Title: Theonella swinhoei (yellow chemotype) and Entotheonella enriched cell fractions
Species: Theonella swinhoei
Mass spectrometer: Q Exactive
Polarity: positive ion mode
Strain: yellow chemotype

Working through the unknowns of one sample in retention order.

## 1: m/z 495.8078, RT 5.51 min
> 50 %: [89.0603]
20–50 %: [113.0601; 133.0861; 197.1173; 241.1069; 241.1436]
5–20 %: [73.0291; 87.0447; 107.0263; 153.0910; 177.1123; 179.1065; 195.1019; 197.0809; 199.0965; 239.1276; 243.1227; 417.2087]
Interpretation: By mass alone: 89.0603 C4H9O2+, 87.0447 C4H7O2+, 73.0291 C3H5O2+.

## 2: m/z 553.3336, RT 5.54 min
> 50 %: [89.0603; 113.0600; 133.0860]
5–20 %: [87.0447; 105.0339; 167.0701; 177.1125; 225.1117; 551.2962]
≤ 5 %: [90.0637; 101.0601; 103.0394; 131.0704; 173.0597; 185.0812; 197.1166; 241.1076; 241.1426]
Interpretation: By mass alone: 89.0603 C4H9O2+, 87.0447 C4H7O2+.

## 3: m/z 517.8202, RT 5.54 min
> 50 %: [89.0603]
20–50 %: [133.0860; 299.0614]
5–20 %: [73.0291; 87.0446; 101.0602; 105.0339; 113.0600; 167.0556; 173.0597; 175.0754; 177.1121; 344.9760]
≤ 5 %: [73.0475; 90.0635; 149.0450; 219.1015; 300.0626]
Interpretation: By mass alone: 89.0603 C4H9O2+, 87.0446 C4H7O2+, 73.0291 C3H5O2+.

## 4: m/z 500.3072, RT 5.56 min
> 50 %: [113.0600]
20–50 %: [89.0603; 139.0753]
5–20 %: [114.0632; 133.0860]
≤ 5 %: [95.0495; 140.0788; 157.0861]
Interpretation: Likely formula C22H42O11 ([M+NH4]+, ion C22H46NO11+). Confidence 0.73.
Chance of each structure for C22H42O11 [M+NH4]+: C=C(C)C(=O)OCCOCCOCCOCCOCCOCCOCCOCCOCCO: 0.30; not listed: 0.70
Annotated peaks: m/z 89.0603 C4H9O2+; m/z 113.0600 C6H9O2+; m/z 139.0753 C8H11O2+

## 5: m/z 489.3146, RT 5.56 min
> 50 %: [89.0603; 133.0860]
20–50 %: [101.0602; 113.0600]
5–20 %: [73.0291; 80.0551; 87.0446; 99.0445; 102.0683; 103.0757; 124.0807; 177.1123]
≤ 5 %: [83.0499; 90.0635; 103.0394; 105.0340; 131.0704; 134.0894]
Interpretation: By mass alone: 89.0603 C4H9O2+, 87.0446 C4H7O2+, 73.0291 C3H5O2+.

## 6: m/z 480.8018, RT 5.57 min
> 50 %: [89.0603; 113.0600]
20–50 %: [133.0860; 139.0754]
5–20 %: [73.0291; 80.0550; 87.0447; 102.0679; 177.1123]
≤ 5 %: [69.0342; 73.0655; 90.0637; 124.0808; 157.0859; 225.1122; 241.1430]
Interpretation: By mass alone: 89.0603 C4H9O2+, 87.0447 C4H7O2+, 73.0291 C3H5O2+.

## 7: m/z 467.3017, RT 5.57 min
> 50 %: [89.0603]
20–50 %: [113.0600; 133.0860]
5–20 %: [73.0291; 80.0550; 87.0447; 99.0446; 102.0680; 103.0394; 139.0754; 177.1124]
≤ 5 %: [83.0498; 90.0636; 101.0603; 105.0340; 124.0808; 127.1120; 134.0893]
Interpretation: By mass alone: 103.0394 C4H7O3+, 89.0603 C4H9O2+, 87.0447 C4H7O2+, 73.0291 C3H5O2+. Tentative formulas, best first: C26H43O7+ 0.29.

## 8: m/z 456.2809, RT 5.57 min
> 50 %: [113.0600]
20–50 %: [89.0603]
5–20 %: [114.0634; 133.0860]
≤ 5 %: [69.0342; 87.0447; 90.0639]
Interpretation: [M+NH4]+ of C20H38O10; a weak lead is C=C(C)C(=O)OCCOCCOCCOCCOCCOCCOCCOCCO or something close to it. Confidence 0.51.
Chance of each structure for C20H38O10 [M+NH4]+: C=C(C)C(=O)OCCOCCOCCOCCOCCOCCOCCOCCO: 0.38; C#COCCOCCOCCOCCOCCOCCOCCOCCOCCO: 0.04; not listed: 0.58
Annotated peaks: m/z 89.0603 C4H9O2+; m/z 113.0600 C6H9O2+

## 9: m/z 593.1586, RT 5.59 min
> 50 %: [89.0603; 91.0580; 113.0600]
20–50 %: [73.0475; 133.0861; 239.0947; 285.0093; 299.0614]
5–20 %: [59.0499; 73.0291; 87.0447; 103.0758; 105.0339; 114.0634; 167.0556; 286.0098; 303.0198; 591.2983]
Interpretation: By mass alone: 89.0603 C4H9O2+, 87.0447 C4H7O2+, 73.0291 C3H5O2+, 59.0499 C3H7O+.

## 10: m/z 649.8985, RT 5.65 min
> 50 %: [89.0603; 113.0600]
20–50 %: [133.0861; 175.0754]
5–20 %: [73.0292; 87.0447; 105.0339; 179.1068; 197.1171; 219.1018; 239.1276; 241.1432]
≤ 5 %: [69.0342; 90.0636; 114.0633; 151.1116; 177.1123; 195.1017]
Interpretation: By mass alone: 89.0603 C4H9O2+, 87.0447 C4H7O2+, 73.0292 C3H5O2+.

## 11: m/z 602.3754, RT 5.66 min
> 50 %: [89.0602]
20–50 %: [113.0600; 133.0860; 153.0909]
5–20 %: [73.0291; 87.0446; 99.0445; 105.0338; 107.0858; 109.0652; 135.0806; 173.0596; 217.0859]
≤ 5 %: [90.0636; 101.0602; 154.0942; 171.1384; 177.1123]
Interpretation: By mass alone: 89.0602 C4H9O2+, 87.0446 C4H7O2+, 73.0291 C3H5O2+.

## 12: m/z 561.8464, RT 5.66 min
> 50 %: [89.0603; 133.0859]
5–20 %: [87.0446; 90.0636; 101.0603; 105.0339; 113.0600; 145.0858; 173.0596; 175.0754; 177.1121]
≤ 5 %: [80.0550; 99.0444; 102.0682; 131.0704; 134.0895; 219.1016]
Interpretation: By mass alone: 89.0603 C4H9O2+, 87.0446 C4H7O2+.

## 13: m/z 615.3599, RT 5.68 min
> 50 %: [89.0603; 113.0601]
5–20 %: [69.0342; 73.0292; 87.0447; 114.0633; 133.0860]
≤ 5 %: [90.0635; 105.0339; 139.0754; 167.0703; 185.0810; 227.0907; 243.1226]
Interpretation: Best ion formula, uncertain: C28H55O14+. Another ion of the same compound would help confirm this. Confidence 0.77.
Annotated peaks: m/z 69.0342 C4H5O+; m/z 73.0292 C3H5O2+; m/z 87.0447 C4H7O2+; m/z 89.0603 C4H9O2+; m/z 113.0601 C6H9O2+; m/z 243.1226 C12H19O5+

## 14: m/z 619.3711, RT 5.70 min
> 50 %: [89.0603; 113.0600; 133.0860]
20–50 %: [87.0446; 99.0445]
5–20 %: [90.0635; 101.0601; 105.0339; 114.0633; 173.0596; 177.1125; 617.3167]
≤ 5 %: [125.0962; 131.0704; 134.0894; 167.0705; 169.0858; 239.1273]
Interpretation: By mass alone: 89.0603 C4H9O2+, 87.0446 C4H7O2+. Tentative formulas, best first: C31H55O12+ 0.09.

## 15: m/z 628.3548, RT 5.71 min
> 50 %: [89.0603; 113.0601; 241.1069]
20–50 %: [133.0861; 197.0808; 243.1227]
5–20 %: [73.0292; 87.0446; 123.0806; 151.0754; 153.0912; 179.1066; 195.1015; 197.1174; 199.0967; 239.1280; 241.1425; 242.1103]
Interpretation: By mass alone: 89.0603 C4H9O2+, 87.0446 C4H7O2+, 73.0292 C3H5O2+.
